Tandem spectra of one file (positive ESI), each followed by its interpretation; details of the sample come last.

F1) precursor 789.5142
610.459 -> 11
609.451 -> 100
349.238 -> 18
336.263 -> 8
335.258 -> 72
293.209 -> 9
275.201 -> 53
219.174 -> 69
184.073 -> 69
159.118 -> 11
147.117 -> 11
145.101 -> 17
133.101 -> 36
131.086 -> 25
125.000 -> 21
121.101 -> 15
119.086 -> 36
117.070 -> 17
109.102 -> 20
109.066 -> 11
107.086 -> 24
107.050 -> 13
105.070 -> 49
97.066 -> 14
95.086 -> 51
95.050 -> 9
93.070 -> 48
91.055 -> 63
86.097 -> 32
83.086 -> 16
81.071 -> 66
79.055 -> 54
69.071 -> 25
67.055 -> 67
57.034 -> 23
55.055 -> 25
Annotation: Mass differences fit C6H12O6 to 609.451. Fragments with one fitting formula: 159.118 C12H15+, 147.117 C11H15+, 145.101 C11H13+, 133.101 C10H13+, 131.086 C10H11+, 121.101 C9H13+, 119.086 C9H11+, 117.070 C9H9+, 109.102 C8H13+, 107.086 C8H11+, 107.050 C7H7O+, 105.070 C8H9+, 95.086 C7H11+, 93.070 C7H9+, 91.055 C7H7+, 86.097 C5H12N+. Commonly read as 91.055 (benzyl or tropylium), though other structures fit. CE 27.5.

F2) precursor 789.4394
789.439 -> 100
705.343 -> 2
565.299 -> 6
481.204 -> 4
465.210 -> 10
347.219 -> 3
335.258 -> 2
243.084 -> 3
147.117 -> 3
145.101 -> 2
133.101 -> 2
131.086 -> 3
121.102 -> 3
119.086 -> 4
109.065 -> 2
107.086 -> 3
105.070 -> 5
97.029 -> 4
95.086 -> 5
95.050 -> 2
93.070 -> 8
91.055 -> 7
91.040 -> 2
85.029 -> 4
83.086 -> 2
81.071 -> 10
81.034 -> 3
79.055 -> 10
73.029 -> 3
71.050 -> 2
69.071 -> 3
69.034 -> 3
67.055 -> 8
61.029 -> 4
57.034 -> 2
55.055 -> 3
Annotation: Tentative composition C41H66NaO13+. CE 27.5.
Assigned peaks: m/z 789.439 precursor; m/z 565.299 C28H46NaO10+; m/z 481.204 C22H34NaO10+; m/z 465.210 C22H34NaO9+; m/z 347.219 C19H32NaO4+; m/z 335.258 C21H35O3+; m/z 243.084 C9H16NaO6+; m/z 147.117 C11H15+; m/z 145.101 C11H13+; m/z 133.101 C10H13+; m/z 131.086 C10H11+; m/z 121.102 C9H13+; m/z 119.086 C9H11+; m/z 109.065 C7H9O+; m/z 107.086 C8H11+; m/z 105.070 C8H9+; m/z 97.029 C5H5O2+; m/z 95.086 C7H11+; m/z 95.050 C6H7O+; m/z 93.070 C7H9+; m/z 91.055 C7H7+; m/z 91.040 C3H7O3+; m/z 85.029 C4H5O2+; m/z 83.086 C6H11+; m/z 81.071 C6H9+; m/z 81.034 C5H5O+; m/z 79.055 C6H7+; m/z 73.029 C3H5O2+; m/z 71.050 C4H7O+; m/z 69.071 C5H9+; m/z 69.034 C4H5O+; m/z 67.055 C5H7+; m/z 61.029 C2H5O2+; m/z 57.034 C3H5O+; m/z 55.055 C4H7+

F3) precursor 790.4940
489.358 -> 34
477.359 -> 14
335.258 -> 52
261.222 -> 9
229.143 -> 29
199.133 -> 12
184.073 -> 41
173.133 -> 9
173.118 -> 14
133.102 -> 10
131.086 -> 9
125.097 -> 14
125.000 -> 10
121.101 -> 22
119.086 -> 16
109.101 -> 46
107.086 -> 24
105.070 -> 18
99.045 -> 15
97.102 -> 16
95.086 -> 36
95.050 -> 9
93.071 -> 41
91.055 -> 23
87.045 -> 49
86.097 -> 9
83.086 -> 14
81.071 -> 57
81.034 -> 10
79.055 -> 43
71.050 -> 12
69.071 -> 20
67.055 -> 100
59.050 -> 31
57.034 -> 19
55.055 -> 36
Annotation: Fragments with one fitting formula: 173.133 C13H17+, 133.102 C10H13+, 131.086 C10H11+, 125.097 C8H13O+, 121.101 C9H13+, 119.086 C9H11+, 109.101 C8H13+, 107.086 C8H11+, 105.070 C8H9+, 95.086 C7H11+, 93.071 C7H9+, 91.055 C7H7+, 87.045 C4H7O2+. Commonly read as 91.055 (benzyl or tropylium), though other structures fit. CE 27.5.

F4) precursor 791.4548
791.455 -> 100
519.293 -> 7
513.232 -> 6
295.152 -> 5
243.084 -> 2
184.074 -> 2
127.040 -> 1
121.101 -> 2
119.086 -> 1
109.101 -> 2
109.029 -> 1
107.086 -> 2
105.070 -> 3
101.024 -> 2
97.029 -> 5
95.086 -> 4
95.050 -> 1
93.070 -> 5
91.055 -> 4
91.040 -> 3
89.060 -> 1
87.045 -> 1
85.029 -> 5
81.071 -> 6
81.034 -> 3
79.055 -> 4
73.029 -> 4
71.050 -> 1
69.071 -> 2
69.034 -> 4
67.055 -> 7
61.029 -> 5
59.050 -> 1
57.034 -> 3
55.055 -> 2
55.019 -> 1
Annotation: Fragments with one fitting formula: 121.101 C9H13+, 119.086 C9H11+, 109.101 C8H13+, 107.086 C8H11+, 105.070 C8H9+, 97.029 C5H5O2+, 95.086 C7H11+, 93.070 C7H9+, 91.055 C7H7+, 91.040 C3H7O3+, 85.029 C4H5O2+. Commonly read as 91.055 (benzyl or tropylium), though other structures fit. CE 27.5.

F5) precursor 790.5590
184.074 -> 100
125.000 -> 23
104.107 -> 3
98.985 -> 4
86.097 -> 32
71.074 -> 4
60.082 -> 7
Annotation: Tentatively the lipid PC 34:2;O2 (C42H80NO10P, [M+H]+). CE 27.5.
Assigned peaks: m/z 184.074 C5H15NO4P+; m/z 125.000 C2H6O4P+; m/z 98.985 H4O4P+; m/z 86.097 C5H12N+; m/z 60.082 C3H10N+

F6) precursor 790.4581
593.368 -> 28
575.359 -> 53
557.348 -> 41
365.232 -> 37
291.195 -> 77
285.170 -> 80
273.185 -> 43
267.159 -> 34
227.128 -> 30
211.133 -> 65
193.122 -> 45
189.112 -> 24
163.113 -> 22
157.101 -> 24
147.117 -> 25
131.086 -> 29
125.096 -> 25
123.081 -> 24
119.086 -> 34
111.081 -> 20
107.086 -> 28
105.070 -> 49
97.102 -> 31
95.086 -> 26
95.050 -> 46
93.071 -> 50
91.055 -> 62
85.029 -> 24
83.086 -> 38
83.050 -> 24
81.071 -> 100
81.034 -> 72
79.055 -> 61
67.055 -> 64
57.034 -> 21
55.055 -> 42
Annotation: Fragments with one fitting formula: 157.101 C12H13+, 147.117 C11H15+, 131.086 C10H11+, 125.096 C8H13O+, 123.081 C8H11O+, 119.086 C9H11+, 111.081 C7H11O+, 107.086 C8H11+, 105.070 C8H9+, 97.102 C7H13+, 95.086 C7H11+, 95.050 C6H7O+, 93.071 C7H9+, 91.055 C7H7+. Commonly read as 91.055 (benzyl or tropylium), though other structures fit. CE 27.5.

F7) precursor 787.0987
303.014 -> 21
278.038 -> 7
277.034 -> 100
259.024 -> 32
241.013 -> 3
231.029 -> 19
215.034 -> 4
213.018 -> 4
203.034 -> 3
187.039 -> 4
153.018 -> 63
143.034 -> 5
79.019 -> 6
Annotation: Likely formula C34H26O22 ([M+H]+, ion C34H27O22+). Class: Tannins. CE 27.5.
Possible structures for C34H26O22 [M+H]+ (probability): 0.11 Tellimagrandin I, O=C(OC1C(O)OC2COC(=O)c3cc(O)c(O)c(O)c3-c3c(cc(O)c(O)c3O)C(=O)OC2C1OC(=O)c1cc(O)c(O)c(O)c1)c1cc(O)c(O)c(O)c1; 0.04 O=C(OCC1OC(OC(=O)c2cc(O)c(O)c(O)c2)C(O)C2OC(=O)c3cc(O)c(O)c(O)c3-c3c(cc(O)c(O)c3O)C(=O)OC12)c1cc(O)c(O)c(O)c1; 0.85 other
Assigned peaks: m/z 277.034 C13H9O7+; m/z 259.024 C13H7O6+; m/z 231.029 C12H7O5+; m/z 187.039 C11H7O3+; m/z 153.018 C7H5O4+; m/z 143.034 C6H7O4+; m/z 79.019 C5H3O+

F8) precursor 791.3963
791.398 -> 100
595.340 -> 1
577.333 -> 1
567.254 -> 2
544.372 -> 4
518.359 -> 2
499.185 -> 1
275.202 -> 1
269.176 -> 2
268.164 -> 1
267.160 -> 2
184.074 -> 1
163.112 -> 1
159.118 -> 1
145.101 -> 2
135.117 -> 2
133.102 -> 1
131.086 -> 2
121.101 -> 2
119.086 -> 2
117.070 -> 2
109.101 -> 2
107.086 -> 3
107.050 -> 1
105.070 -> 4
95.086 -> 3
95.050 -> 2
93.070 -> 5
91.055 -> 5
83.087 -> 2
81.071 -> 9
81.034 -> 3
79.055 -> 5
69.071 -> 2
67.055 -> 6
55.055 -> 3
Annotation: Fragments with one fitting formula: 163.112 C11H15O+, 159.118 C12H15+, 145.101 C11H13+, 135.117 C10H15+, 133.102 C10H13+, 131.086 C10H11+, 121.101 C9H13+, 119.086 C9H11+, 117.070 C9H9+, 109.101 C8H13+, 107.086 C8H11+, 107.050 C7H7O+, 105.070 C8H9+, 95.086 C7H11+, 95.050 C6H7O+, 93.070 C7H9+, 91.055 C7H7+, 81.034 C5H5O+. Commonly read as 91.055 (benzyl or tropylium), though other structures fit. CE 27.5.

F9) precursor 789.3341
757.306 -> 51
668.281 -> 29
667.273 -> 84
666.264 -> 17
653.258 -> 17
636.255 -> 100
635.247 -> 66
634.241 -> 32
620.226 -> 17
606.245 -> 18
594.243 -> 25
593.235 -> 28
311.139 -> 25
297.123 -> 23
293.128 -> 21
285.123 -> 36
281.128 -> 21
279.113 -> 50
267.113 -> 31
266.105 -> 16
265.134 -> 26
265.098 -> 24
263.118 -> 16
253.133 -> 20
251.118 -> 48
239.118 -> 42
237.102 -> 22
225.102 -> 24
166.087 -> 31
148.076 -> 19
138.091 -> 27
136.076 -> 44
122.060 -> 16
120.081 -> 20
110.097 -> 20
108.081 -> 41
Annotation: Likely formula C41H48N4O12 ([M+H]+, ion C41H49N4O12+). CE 27.5.
Assigned peaks: m/z 668.281 C34H42N3O11+; m/z 667.273 C34H41N3O11+•; m/z 653.258 C33H39N3O11+•; m/z 636.255 C33H38N3O10+; m/z 635.247 C33H37N3O10+•; m/z 634.241 C33H36N3O10+; m/z 620.226 C32H34N3O10+; m/z 606.245 C32H36N3O9+; m/z 594.243 C28H38N2O12+•; m/z 593.235 C28H37N2O12+; m/z 311.139 C18H19N2O3+; m/z 297.123 C17H17N2O3+; m/z 293.128 C18H17N2O2+; m/z 285.123 C16H17N2O3+; m/z 281.128 C17H17N2O2+; m/z 279.113 C17H15N2O2+; m/z 267.113 C16H15N2O2+; m/z 266.105 C16H14N2O2+•; m/z 265.134 C17H17N2O+; m/z 265.098 C16H13N2O2+; m/z 263.118 C17H15N2O+; m/z 253.133 C16H17N2O+; m/z 251.118 C16H15N2O+; m/z 239.118 C15H15N2O+; m/z 237.102 C15H13N2O+; m/z 225.102 C14H13N2O+; m/z 166.087 C9H12NO2+; m/z 148.076 C9H10NO+; m/z 138.091 C8H12NO+; m/z 136.076 C8H10NO+; m/z 122.060 C7H8NO+; m/z 120.081 C8H10N+; m/z 110.097 C7H12N+; m/z 108.081 C7H10N+

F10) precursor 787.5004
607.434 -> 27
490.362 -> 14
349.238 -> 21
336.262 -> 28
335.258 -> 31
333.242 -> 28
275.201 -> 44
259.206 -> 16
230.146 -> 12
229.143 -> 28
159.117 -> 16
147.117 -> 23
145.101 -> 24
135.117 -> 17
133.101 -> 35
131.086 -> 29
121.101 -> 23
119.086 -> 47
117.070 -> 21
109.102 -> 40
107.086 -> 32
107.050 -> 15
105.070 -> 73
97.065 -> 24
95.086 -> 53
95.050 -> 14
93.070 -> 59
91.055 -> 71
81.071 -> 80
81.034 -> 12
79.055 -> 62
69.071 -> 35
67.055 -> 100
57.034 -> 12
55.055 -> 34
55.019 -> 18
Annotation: Fragments with one fitting formula: 159.117 C12H15+, 147.117 C11H15+, 145.101 C11H13+, 135.117 C10H15+, 133.101 C10H13+, 131.086 C10H11+, 121.101 C9H13+, 119.086 C9H11+, 117.070 C9H9+, 109.102 C8H13+, 107.086 C8H11+, 107.050 C7H7O+, 105.070 C8H9+, 97.065 C6H9O+, 95.086 C7H11+, 95.050 C6H7O+, 93.070 C7H9+, 91.055 C7H7+. Commonly read as 91.055 (benzyl or tropylium), though other structures fit. CE 27.5.

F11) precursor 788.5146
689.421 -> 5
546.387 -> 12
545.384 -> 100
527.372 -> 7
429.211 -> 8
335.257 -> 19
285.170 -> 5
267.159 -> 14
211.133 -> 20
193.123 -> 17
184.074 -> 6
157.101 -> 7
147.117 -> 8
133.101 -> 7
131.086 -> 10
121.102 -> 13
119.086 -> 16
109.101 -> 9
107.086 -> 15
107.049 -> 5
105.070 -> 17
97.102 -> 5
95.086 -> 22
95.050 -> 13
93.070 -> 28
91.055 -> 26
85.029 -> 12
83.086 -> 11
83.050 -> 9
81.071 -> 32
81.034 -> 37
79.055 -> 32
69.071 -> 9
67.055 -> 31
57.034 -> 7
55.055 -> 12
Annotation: Fragments with one fitting formula: 157.101 C12H13+, 147.117 C11H15+, 133.101 C10H13+, 131.086 C10H11+, 121.102 C9H13+, 119.086 C9H11+, 109.101 C8H13+, 107.086 C8H11+, 107.049 C7H7O+, 105.070 C8H9+, 95.086 C7H11+, 95.050 C6H7O+, 93.070 C7H9+, 91.055 C7H7+, 85.029 C4H5O2+. Commonly read as 91.055 (benzyl or tropylium), though other structures fit. CE 27.5.

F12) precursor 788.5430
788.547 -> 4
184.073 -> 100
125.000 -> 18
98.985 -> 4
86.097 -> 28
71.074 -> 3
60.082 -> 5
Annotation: Likely the lipid PS 36:2 (C42H78NO10P, [M+H]+). CE 27.5.
Assigned peaks: m/z 788.547 precursor; m/z 184.073 C5H15NO4P+; m/z 125.000 C2H6O4P+; m/z 86.097 C5H12N+; m/z 60.082 C3H10N+

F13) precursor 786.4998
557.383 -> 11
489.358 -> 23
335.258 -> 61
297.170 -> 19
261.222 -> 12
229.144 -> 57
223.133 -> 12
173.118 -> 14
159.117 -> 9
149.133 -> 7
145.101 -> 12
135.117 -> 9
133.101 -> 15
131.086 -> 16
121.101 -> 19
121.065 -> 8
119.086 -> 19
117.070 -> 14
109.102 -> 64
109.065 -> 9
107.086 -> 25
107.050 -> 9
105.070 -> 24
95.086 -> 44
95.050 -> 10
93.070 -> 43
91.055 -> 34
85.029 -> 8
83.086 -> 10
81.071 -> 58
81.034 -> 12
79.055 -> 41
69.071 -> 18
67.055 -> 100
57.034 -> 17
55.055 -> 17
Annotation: Tentative composition C41H72NO13+. CE 27.5.
Assigned peaks: m/z 489.358 C30H49O5+; m/z 335.258 C21H35O3+; m/z 297.170 C16H25O5+; m/z 261.222 C18H29O+; m/z 229.144 C12H21O4+; m/z 223.133 C13H19O3+; m/z 173.118 C9H17O3+; m/z 159.117 C12H15+; m/z 149.133 C11H17+; m/z 145.101 C11H13+; m/z 135.117 C10H15+; m/z 133.101 C10H13+; m/z 131.086 C10H11+; m/z 121.101 C9H13+; m/z 121.065 C8H9O+; m/z 119.086 C9H11+; m/z 117.070 C9H9+; m/z 109.102 C8H13+; m/z 109.065 C7H9O+; m/z 107.086 C8H11+; m/z 107.050 C7H7O+; m/z 105.070 C8H9+; m/z 95.086 C7H11+; m/z 95.050 C6H7O+; m/z 93.070 C7H9+; m/z 91.055 C7H7+; m/z 85.029 C4H5O2+; m/z 83.086 C6H11+; m/z 81.071 C6H9+; m/z 81.034 C5H5O+; m/z 79.055 C6H7+; m/z 69.071 C5H9+; m/z 67.055 C5H7+; m/z 57.034 C3H5O+; m/z 55.055 C4H7+

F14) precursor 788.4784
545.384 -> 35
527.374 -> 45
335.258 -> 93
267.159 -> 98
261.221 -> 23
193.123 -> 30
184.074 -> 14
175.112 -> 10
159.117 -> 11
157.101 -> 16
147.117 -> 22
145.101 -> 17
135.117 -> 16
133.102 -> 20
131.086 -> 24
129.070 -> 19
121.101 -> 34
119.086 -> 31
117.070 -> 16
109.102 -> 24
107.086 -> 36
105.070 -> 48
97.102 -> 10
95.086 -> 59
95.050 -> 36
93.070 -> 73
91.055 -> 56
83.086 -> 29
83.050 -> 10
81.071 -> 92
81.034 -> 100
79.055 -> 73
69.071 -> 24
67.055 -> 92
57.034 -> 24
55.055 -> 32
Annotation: Fragments with one fitting formula: 159.117 C12H15+, 157.101 C12H13+, 147.117 C11H15+, 145.101 C11H13+, 135.117 C10H15+, 133.102 C10H13+, 131.086 C10H11+, 129.070 C10H9+, 121.101 C9H13+, 119.086 C9H11+, 117.070 C9H9+, 109.102 C8H13+, 107.086 C8H11+, 105.070 C8H9+, 97.102 C7H13+, 95.086 C7H11+, 95.050 C6H7O+, 93.070 C7H9+, 91.055 C7H7+. Commonly read as 91.055 (benzyl or tropylium), though other structures fit. CE 27.5.

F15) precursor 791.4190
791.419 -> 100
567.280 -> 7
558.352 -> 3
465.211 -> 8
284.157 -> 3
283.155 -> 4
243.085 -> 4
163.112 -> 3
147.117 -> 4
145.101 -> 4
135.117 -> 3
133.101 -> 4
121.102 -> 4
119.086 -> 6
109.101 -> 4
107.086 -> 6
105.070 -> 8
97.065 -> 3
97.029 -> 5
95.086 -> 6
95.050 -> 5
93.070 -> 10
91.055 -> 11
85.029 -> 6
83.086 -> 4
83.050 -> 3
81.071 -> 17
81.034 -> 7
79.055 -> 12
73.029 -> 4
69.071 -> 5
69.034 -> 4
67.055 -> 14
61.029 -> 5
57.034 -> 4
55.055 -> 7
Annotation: Likely formula C40H64O14 ([M+Na]+, ion C40H64NaO14+). CE 27.5.
Assigned peaks: m/z 791.419 precursor; m/z 558.352 C31H51NaO7+•; m/z 465.211 C22H34NaO9+; m/z 284.157 C22H20+•; m/z 283.155 C15H23O5+; m/z 243.085 C9H16NaO6+; m/z 163.112 C11H15O+; m/z 147.117 C11H15+; m/z 145.101 C11H13+; m/z 135.117 C10H15+; m/z 133.101 C10H13+; m/z 121.102 C9H13+; m/z 119.086 C9H11+; m/z 109.101 C8H13+; m/z 107.086 C8H11+; m/z 105.070 C8H9+; m/z 97.065 C6H9O+; m/z 97.029 C5H5O2+; m/z 95.086 C7H11+; m/z 95.050 C6H7O+; m/z 93.070 C7H9+; m/z 91.055 C7H7+; m/z 85.029 C4H5O2+; m/z 83.086 C6H11+; m/z 83.050 C5H7O+; m/z 81.071 C6H9+; m/z 81.034 C5H5O+; m/z 79.055 C6H7+; m/z 73.029 C3H5O2+; m/z 69.071 C5H9+; m/z 69.034 C4H5O+; m/z 67.055 C5H7+; m/z 61.029 C2H5O2+; m/z 57.034 C3H5O+; m/z 55.055 C4H7+

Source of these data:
Source given for the study: Persicaria chinensis
Acquired on: Q Exactive
Dataset: Reference metabolome of Persicaria chinensis, several tissues, redundant spectra removed
